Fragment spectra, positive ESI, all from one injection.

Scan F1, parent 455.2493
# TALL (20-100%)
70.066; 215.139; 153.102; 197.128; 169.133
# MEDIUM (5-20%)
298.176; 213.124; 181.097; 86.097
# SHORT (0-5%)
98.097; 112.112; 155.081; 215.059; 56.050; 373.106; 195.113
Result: Ion C21H35N4O7+, likely [M+H]+ of C21H34N4O7; structure open. tR 403 s.
Fragment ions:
298.176 = C14H24N3O4+ (C7H11NO3 lost)
215.139 = C10H19N2O3+
213.124 = C10H17N2O3+
197.128 = C10H17N2O2+
181.097 = C9H13N2O2+
169.133 = C9H17N2O+
155.081 = C7H11N2O2+
153.102 = C8H13N2O+
112.112 = C7H14N+
98.097 = C6H12N+
86.097 = C5H12N+
70.066 = C4H8N+

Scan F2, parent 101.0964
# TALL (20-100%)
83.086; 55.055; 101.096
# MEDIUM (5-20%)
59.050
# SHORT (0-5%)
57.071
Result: Ion C6H13O+, likely [M+H]+ of C6H12O; structure open. tR 418 s.
Fragment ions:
101.096 = C6H13O+ precursor
83.086 = C6H11+ (H2O lost)
59.050 = C3H7O+ (C3H6 lost)
55.055 = C4H7+ (C2H6O lost)

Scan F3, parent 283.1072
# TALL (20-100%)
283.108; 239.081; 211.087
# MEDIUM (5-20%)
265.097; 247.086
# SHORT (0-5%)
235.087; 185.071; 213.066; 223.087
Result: Ion C16H15N2O3+, likely [M+H]+ of C16H14N2O3; structure open. tR 413 s.
Fragment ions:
283.108 = C16H15N2O3+ precursor
239.081 = C14H11N2O2+ (C2H4O lost)
235.087 = C15H11N2O+ (CH4O2 lost)
223.087 = C14H11N2O+ (C2H4O2 lost)
213.066 = C12H9N2O2+ (C4H6O lost)
211.087 = C13H11N2O+ (C3H4O2 lost)
185.071 = C11H9N2O+ (C5H6O2 lost)

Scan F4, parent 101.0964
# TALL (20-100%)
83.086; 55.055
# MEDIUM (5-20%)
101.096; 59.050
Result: Ion C6H13O+, likely [M+H]+ of C6H12O; structure open. tR 374 s.
Fragment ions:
101.096 = C6H13O+ precursor
83.086 = C6H11+ (H2O lost)
59.050 = C3H7O+ (C3H6 lost)
55.055 = C4H7+ (C2H6O lost)

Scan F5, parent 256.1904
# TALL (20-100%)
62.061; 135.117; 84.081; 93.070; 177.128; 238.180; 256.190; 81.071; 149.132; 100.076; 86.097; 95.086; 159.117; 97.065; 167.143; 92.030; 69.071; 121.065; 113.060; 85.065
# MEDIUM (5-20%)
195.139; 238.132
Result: Ion C14H26NO3+, likely [M+H]+ of C14H25NO3; structure open. tR 421 s.
Fragment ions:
256.190 = C14H26NO3+ precursor
238.180 = C14H24NO2+ (H2O lost)
195.139 = C12H19O2+ (C2H7NO lost)
177.128 = C12H17O+ (C2H9NO2 lost)
167.143 = C11H19O+ (C3H7NO2 lost)
159.117 = C12H15+ (C2H11NO3 lost)
149.132 = C11H17+ (C3H9NO3 lost)
135.117 = C10H15+ (C4H11NO3 lost)
121.065 = C8H9O+ (C6H17NO2 lost)
113.060 = C6H9O2+ (C8H17NO lost)
100.076 = C5H10NO+ (C9H16O2 lost)
97.065 = C6H9O+ (C8H17NO2 lost)
95.086 = C7H11+ (C7H15NO3 lost)
93.070 = C7H9+ (C7H17NO3 lost)
86.097 = C5H12N+ (C9H14O3 lost)
85.065 = C5H9O+ (C9H17NO2 lost)
84.081 = C5H10N+ (C9H16O3 lost)
81.071 = C6H9+ (C8H17NO3 lost)
69.071 = C5H9+ (C9H17NO3 lost)
62.061 = C2H8NO+ (C12H18O2 lost)

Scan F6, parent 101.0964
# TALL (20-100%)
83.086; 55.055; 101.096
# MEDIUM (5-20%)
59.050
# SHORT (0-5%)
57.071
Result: Ion C6H13O+, likely [M+H]+ of C6H12O; structure open. tR 407 s.
Fragment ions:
101.096 = C6H13O+ precursor
83.086 = C6H11+ (H2O lost)
59.050 = C3H7O+ (C3H6 lost)
55.055 = C4H7+ (C2H6O lost)

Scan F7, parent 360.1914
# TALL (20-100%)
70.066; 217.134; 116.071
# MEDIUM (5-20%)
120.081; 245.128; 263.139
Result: [M+H]+ of C19H25N3O4; a weak lead is Pro-Phe-Pro, O=C(NC(Cc1ccccc1)C(=O)N1CCCC1C(=O)O)C1CCCN1 or something close to it. Class: Polypeptides. tR 416 s.
Fragment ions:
245.128 = C14H17N2O2+ (C5H9NO2 lost)
217.134 = C13H17N2O+ (C6H9NO3 lost)
120.081 = C8H10N+
116.071 = C5H10NO2+
70.066 = C4H8N+
Structure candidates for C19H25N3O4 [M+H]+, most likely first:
0.54 Pro-Phe-Pro, O=C(NC(Cc1ccccc1)C(=O)N1CCCC1C(=O)O)C1CCCN1
0.05 Phe-Pro-Pro, NC(Cc1ccccc1)C(=O)N1CCCC1C(=O)N1CCCC1C(=O)O
0.41 none of these

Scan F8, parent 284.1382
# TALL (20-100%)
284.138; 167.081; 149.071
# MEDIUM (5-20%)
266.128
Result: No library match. Formula: undetermined. Precursor loses H2O to 266.128. Fragments with one fitting formula: 149.071 C8H9N2O+. tR 407 s.

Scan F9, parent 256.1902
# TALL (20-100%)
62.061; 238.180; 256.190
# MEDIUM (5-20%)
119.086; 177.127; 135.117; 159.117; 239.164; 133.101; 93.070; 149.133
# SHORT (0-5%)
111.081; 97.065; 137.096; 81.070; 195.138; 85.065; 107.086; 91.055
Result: Likely the lipid NAE 12:2;O (C14H25NO3, [M+H]+). tR 407 s.
Fragment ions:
256.190 = C14H26NO3+ precursor
238.180 = C14H24NO2+ (H2O lost)
177.127 = C12H17O+ (C2H9NO2 lost)
159.117 = C12H15+ (C2H11NO3 lost)
149.133 = C11H17+ (C3H9NO3 lost)
137.096 = C9H13O+ (C5H13NO2 lost)
135.117 = C10H15+ (C4H11NO3 lost)
133.101 = C10H13+ (C4H13NO3 lost)
119.086 = C9H11+ (C5H15NO3 lost)
111.081 = C7H11O+ (C7H15NO2 lost)
97.065 = C6H9O+ (C8H17NO2 lost)
93.070 = C7H9+ (C7H17NO3 lost)
62.061 = C2H8NO+ (C12H18O2 lost)

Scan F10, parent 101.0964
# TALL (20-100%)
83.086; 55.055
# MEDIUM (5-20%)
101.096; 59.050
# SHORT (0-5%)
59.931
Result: Ion C6H13O+, likely [M+H]+ of C6H12O; structure open. tR 364 s.
Fragment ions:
101.096 = C6H13O+ precursor
83.086 = C6H11+ (H2O lost)
59.050 = C3H7O+ (C3H6 lost)
55.055 = C4H7+ (C2H6O lost)

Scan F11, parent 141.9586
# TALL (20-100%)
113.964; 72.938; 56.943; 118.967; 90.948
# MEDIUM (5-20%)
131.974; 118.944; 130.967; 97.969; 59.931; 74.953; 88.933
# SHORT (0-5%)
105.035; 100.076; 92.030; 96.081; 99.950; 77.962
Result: Likely inorganic or metal-containing ion. tR 418 s.

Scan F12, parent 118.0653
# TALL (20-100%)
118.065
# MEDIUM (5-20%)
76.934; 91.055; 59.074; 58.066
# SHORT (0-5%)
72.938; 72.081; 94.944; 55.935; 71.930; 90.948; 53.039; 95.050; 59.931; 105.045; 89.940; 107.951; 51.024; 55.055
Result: The ion is C8H8N+. tR 371 s.

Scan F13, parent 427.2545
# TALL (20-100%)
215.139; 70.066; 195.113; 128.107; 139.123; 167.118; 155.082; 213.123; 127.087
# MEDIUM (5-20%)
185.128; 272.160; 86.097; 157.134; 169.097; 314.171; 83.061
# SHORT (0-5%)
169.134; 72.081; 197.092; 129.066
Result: Ion C20H35N4O6+, likely [M+H]+ of C20H34N4O6; structure open. Class: Polypeptides. tR 410 s.
Fragment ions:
215.139 = C10H19N2O3+
213.123 = C10H17N2O3+
195.113 = C10H15N2O2+
185.128 = C9H17N2O2+
169.097 = C8H13N2O2+
167.118 = C9H15N2O+
157.134 = C8H17N2O+
155.082 = C7H11N2O2+
139.123 = C8H15N2+
128.107 = C7H14NO+
127.087 = C6H11N2O+
86.097 = C5H12N+
83.061 = C4H7N2+
70.066 = C4H8N+
Structure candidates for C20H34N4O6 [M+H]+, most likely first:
0.12 CC(=O)NC(CC(C)C)C(=O)NCC(=O)N1CCCC1C(=O)NC(C(=O)O)C(C)C (in silico)
0.88 none of these

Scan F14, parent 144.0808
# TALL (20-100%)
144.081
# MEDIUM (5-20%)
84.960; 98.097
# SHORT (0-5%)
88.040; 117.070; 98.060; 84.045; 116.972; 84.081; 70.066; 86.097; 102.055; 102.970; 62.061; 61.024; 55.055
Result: Ion formula probably C10H10N+. tR 377 s.

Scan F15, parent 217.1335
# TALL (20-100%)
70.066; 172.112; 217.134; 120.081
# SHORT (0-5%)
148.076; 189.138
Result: Ion C13H17N2O+, likely [M+H]+ of C13H16N2O; structure open. tR 423 s.
Fragment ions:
217.134 = C13H17N2O+ precursor
172.112 = C12H14N+ (CH3NO lost)
148.076 = C9H10NO+ (C4H7N lost)
120.081 = C8H10N+ (C5H7NO lost)
70.066 = C4H8N+ (C9H9NO lost)

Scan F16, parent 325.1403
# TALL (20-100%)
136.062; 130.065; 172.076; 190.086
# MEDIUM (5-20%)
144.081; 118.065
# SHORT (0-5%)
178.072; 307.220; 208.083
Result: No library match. Candidate ion formulas, none certain: C16H17N6O2+, score 0.49. Fragments with one fitting formula: 144.081 C10H10N+, 136.062 C5H6N5+, 130.065 C9H8N+, 118.065 C8H8N+. tR 360 s.

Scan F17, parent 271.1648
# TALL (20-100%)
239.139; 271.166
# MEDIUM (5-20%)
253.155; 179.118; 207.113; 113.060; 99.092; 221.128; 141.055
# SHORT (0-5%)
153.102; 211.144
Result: Ion C13H23N2O4+, likely [M+H]+ of C13H22N2O4; structure open. tR 361 s.
Fragment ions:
271.166 = C13H23N2O4+ precursor
253.155 = C13H21N2O3+ (H2O lost)
239.139 = C12H19N2O3+ (CH4O lost)
221.128 = C12H17N2O2+ (CH6O2 lost)
207.113 = C11H15N2O2+ (C2H8O2 lost)
179.118 = C10H15N2O+ (C3H8O3 lost)
153.102 = C8H13N2O+ (C5H10O3 lost)
141.055 = C7H9O3+ (C6H14N2O lost)
113.060 = C6H9O2+ (C7H14N2O2 lost)
99.092 = C5H11N2+ (C8H12O4 lost)

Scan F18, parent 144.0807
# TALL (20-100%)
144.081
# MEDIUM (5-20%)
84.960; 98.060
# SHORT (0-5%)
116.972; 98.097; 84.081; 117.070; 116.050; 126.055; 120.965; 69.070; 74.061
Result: Ion formula probably C10H10N+. tR 399 s.

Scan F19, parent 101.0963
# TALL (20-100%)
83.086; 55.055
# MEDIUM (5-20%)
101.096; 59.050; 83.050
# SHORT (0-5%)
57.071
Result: Ion C6H13O+, likely [M+H]+ of C6H12O; structure open. tR 396 s.
Fragment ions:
101.096 = C6H13O+ precursor
83.086 = C6H11+ (H2O lost)
59.050 = C3H7O+ (C3H6 lost)
55.055 = C4H7+ (C2H6O lost)

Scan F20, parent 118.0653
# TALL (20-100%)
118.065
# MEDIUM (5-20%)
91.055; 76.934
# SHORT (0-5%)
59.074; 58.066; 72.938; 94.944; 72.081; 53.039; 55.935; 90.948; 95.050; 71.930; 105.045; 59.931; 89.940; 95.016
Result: The ion is C8H8N+. tR 416 s.

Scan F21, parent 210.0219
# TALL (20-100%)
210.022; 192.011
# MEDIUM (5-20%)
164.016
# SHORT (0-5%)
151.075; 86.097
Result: Ion formula probably C9H8NO3S+. tR 364 s.
Fragment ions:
210.022 = C9H8NO3S+ precursor
192.011 = C9H6NO2S+ (H2O lost)
164.016 = C8H6NOS+ (CH2O2 lost)

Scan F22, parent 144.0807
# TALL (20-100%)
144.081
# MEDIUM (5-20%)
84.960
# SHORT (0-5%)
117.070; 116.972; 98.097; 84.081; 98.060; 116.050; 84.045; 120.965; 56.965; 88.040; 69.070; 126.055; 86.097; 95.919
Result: Ion formula probably C10H10N+. tR 388 s.

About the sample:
Species: Caenorhabditis elegans
MS platform: Q Exactive HF
This injection: material: spent medium (exo-metabolome); method: MS2 acquisition: top5; genotype: wild type (N2)
Dataset: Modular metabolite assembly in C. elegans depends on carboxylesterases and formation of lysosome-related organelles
Tags: metabolomics, C. elegans, carboxylesterase, biosynthesis, Lysosome related organelles, Gut granules
